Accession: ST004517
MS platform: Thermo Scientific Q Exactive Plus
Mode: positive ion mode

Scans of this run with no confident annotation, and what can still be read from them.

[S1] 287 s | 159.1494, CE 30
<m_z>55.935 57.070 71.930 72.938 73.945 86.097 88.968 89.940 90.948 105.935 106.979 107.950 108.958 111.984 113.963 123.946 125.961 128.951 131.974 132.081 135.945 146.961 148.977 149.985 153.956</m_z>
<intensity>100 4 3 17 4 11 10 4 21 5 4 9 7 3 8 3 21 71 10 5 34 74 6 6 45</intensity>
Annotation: Reads as inorganic or metal-containing ion. Confidence 0.80. The spectrum may be mixed.

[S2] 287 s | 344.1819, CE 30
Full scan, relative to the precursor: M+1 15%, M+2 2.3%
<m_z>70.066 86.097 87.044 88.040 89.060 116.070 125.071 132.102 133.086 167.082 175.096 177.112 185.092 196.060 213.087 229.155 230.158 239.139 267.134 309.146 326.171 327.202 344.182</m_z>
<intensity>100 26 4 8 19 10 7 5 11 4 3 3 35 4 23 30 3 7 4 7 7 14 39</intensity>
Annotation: [M+H]+ of C15H25N3O6; a weak lead is Asp-Pro-Ile, CCC(C)C(NC(=O)C1CCCN1C(=O)C(N)CC(=O)O)C(=O)O or something close to it. Confidence 0.52.
Chance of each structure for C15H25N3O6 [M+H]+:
Asp-Pro-Ile, CCC(C)C(NC(=O)C1CCCN1C(=O)C(N)CC(=O)O)C(=O)O: 0.24
Asp-Pro-Leu, CC(C)CC(NC(=O)C1CCCN1C(=O)C(N)CC(=O)O)C(=O)O: 0.16
none of these: 0.60
Peak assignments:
344.182: precursor
326.171: C15H24N3O5+ loss of H2O
239.139: C12H19N2O3+
229.155: C11H21N2O3+
213.087: C9H13N2O4+
185.092: C8H13N2O3+
167.082: C8H11N2O2+
133.086: C6H13O3+
132.102: C6H14NO2+
125.071: C6H9N2O+
116.070: C5H10NO2+
89.060: C4H9O2+
88.040: C3H6NO2+
87.044: C4H7O2+
86.097: C5H12N+
70.066: C4H8N+

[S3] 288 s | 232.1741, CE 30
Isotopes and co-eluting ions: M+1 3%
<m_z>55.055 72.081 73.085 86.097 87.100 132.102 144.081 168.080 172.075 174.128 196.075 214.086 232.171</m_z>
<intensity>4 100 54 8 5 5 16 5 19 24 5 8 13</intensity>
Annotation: Ion formula C11H23N2O3+; adduct and structure open. The selected precursor is its M+1 isotope peak.

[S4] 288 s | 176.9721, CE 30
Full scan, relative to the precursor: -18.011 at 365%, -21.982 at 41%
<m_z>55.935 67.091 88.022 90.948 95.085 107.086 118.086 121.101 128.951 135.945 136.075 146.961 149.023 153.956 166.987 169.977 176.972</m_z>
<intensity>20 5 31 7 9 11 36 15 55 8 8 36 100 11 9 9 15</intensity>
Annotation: Reads as inorganic or metal-containing ion. Confidence 0.80.

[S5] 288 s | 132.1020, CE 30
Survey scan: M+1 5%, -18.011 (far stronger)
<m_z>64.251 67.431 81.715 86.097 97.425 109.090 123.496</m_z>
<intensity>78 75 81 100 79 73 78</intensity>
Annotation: Ion formula C6H14NO2+; adduct and structure open. This scan alone may not settle the call. Much of the strong signal is not assigned to this ion.

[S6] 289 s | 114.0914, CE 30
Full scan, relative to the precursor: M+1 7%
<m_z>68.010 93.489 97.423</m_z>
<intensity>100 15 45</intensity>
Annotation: Ion formula C6H12NO+; adduct and structure open. This scan alone may not settle the call. Much of the strong signal is not assigned to this ion.

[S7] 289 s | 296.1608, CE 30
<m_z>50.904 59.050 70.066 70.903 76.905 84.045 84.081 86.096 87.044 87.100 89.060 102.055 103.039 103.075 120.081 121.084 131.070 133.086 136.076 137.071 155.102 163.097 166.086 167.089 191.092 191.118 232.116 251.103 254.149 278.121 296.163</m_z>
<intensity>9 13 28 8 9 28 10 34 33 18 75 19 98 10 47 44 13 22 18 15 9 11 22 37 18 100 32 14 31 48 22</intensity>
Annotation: Ion formula probably C14H22N3O4+. Another ion of the same compound would help confirm this. Confidence 0.77. The spectrum may be mixed.
Peak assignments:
296.163: precursor
254.149: C12H20N3O3+ loss of C2H2O
251.103: C12H15N2O4+ loss of C2H7N
191.118: C11H15N2O+
166.086: C9H12NO2+
163.097: C7H15O4+
137.071: C7H9N2O+
136.076: C8H10NO+
131.070: C6H11O3+
120.081: C8H10N+
103.075: C5H11O2+
103.039: C4H7O3+
102.055: C4H8NO2+
87.044: C4H7O2+
86.096: C5H12N+
84.081: C5H10N+
84.045: C4H6NO+
70.066: C4H8N+
59.050: C3H7O+

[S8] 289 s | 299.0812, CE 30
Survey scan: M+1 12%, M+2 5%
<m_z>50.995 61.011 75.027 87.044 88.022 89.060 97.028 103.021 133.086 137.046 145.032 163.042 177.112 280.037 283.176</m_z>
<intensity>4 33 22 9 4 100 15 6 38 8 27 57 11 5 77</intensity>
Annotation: [M+H]+ of C11H14N4O4S; best candidate, uncertain: 5'-Methylthioinosine, CSCC1OC(n2cnc3c(=O)[nH]cnc32)C(O)C1O. Likely class: 5'-deoxyribonucleosides. Confidence 0.65.
Chance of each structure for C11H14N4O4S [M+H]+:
5'-Methylthioinosine, CSCC1OC(n2cnc3c(=O)[nH]cnc32)C(O)C1O: 0.65
CSC1OC(Cn2cnc3c(=O)[nH]cnc32)C(O)C1O: 0.05
none of these: 0.30
Peak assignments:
163.042: C6H11O3S+
145.032: C6H9O2S+
137.046: C5H5N4O+
103.021: C4H7OS+
97.028: C5H5O2+
89.060: C4H9O2+
88.022: C3H6NS+
87.044: C4H7O2+
75.027: C3H7S+
61.011: C2H5S+
